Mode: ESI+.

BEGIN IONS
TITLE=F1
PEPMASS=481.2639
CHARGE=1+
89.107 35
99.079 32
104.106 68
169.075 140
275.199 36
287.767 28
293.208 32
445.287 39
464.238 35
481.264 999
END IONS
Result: Losses from the precursor: NH3 to 464.238, HCl to 445.287. Small ions: 104.106 C5H14NO+, 89.107 C4H13N2+. Possible markers: 104.106 (choline). Candidate ion formulas, none certain: C23H37N4O7+ (65% of fragment height). tR 0.9 min. Energy setting: 27.

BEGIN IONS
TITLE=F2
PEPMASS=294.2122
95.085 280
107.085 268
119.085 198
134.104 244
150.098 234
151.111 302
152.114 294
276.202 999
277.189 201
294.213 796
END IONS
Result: The ion is C18H29O3+. What was isolated is the M+1 isotope of that ion. tR 0.9 min. Energy setting: 27.

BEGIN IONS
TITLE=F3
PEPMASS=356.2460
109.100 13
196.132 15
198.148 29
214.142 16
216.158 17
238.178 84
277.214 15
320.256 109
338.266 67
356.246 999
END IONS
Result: Small ions: 109.100 C8H13+. tR 0.9 min. Energy setting: 27.

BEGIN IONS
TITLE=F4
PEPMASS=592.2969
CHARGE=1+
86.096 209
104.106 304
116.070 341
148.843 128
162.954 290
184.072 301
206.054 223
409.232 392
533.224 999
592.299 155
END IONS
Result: Losses from the precursor: C3H9N to 533.224. Small ions: 116.070 C5H10NO2+, 104.106 C5H14NO+, 86.096 C5H12N+. Possible markers: 104.106 (choline). tR 0.9 min. Energy setting: 27.

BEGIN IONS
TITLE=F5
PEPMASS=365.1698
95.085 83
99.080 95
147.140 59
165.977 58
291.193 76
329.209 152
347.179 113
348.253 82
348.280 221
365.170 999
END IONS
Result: Small ions: 95.085 C7H11+. tR 1.0 min. Energy setting: 27.

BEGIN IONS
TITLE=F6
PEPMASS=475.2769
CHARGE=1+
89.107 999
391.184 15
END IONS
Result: Best ion formula, uncertain: C24H40N2NaO6+. This ion alone may not settle the call. Estimated probability 0.53. tR 1.0 min. Energy setting: 27.
Annotated peaks: 89.107 C4H13N2+

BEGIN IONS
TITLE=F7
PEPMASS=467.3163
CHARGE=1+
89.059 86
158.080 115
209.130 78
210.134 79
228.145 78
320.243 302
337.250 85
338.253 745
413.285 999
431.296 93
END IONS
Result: [M+H]+ of C26H43NO6; best candidate, uncertain: glycocholic acid, CC(CCC(=O)NCC(=O)O)C1CCC2C3C(O)CC4CC(O)CCC4(C)C3CC(O)C12C. What was isolated is the M+1 isotope of that ion. Estimated probability 0.59. tR 1.0 min. Energy setting: 27.

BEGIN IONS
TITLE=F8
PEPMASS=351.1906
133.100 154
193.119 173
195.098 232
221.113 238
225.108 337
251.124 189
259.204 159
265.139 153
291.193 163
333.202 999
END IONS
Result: Best ion formula, uncertain: C18H32KO4+. This ion alone may not settle the call. tR 1.0 min. Energy setting: 27.

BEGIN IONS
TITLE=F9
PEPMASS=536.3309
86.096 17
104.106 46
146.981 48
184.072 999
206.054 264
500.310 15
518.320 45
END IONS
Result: Tentatively the lipid LPC 18:2;O (C26H50NO8P, [M+H]+). Estimated probability 0.90. tR 1.0 min. Energy setting: 27.
Annotated peaks: 104.106 C5H14NO+; 184.072 C5H15NO4P+; 518.320 C26H49NO7P+ (loss of H2O)

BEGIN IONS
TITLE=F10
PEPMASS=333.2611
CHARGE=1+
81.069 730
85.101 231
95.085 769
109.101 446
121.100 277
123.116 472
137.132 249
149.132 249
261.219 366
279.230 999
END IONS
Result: Best ion formula, uncertain: C18H37O5+. This ion alone may not settle the call. Estimated probability 0.61. tR 1.0 min. Energy setting: 27.
Annotated peaks: 81.069 C6H9+; 85.101 C6H13+; 95.085 C7H11+; 109.101 C8H13+; 121.100 C9H13+; 123.116 C9H15+; 137.132 C10H17+; 149.132 C11H17+; 261.219 C18H29O+ (loss of H8O4); 279.230 C18H31O2+ (loss of 3 H2O)

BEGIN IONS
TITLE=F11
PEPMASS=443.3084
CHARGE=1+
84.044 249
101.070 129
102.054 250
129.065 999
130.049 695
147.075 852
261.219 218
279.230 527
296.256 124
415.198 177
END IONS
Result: Best ion formula, uncertain: C23H43N2O6+. This ion alone may not settle the call. Estimated probability 0.64. tR 1.0 min. Energy setting: 27.
Annotated peaks: 84.044 C4H6NO+; 101.070 C4H9N2O+; 102.054 C4H8NO2+; 129.065 C5H9N2O2+; 130.049 C5H8NO3+; 147.075 C5H11N2O3+; 261.219 C18H29O+; 279.230 C18H31O2+; 296.256 C18H34NO2+

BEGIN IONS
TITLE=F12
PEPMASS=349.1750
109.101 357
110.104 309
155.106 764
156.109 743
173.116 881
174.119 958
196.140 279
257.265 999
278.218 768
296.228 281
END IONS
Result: Small ions: 109.101 C8H13+. The spectrum may be mixed. tR 1.0 min. Energy setting: 27.

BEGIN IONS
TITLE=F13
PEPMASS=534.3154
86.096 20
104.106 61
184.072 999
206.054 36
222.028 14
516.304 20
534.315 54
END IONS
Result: Probably PC 18:2, C26H48NO8P, as [M+H]+. Estimated probability 0.85. tR 1.0 min. Energy setting: 27.
Annotated peaks: 104.106 C5H14NO+; 184.072 C5H15NO4P+; 534.315 C26H49NO8P+ precursor

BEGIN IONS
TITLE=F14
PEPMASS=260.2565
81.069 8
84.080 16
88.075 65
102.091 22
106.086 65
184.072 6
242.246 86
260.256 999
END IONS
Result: Likely formula C15H33NO2 ([M+H]+, ion C15H34NO2+). Estimated probability 0.77. tR 1.0 min. Energy setting: 27.
Annotated peaks: 81.069 C6H9+; 84.080 C5H10N+; 88.075 C4H10NO+; 102.091 C5H12NO+; 106.086 C4H12NO2+; 242.246 C15H32NO+ (loss of H2O); 260.256 C15H34NO2+ precursor
Possible structures (probability): Pentadecanoic acid, CCCCCCCCCCCCCCC(=O)O as [M+NH4]+ 11%; 2-[2-hydroxyethyl(undecyl)amino]ethanol, CCCCCCCCCCCN(CCO)CCO as [M+H]+ (in silico) 8%; not listed 81%

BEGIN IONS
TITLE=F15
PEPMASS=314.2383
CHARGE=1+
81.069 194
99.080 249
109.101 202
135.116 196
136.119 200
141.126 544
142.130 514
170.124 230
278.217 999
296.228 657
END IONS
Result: Best ion formula, uncertain: C18H33O4+. What was isolated is the M+1 isotope of that ion. tR 1.0 min. Energy setting: 27.

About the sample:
Species: Helicoverpa armigera
Acquired on: Thermo Fusion Tribrid Orbitrap
Sample metadata: method: positive mode; material: whole larvae; time: late response (48 h); treatment: artificial diet (control); medium: artificial diet; chromatography: Reversed phase; ACQUITY UPLC HSS T3 (100 x 2.1mm,1.8um)
Data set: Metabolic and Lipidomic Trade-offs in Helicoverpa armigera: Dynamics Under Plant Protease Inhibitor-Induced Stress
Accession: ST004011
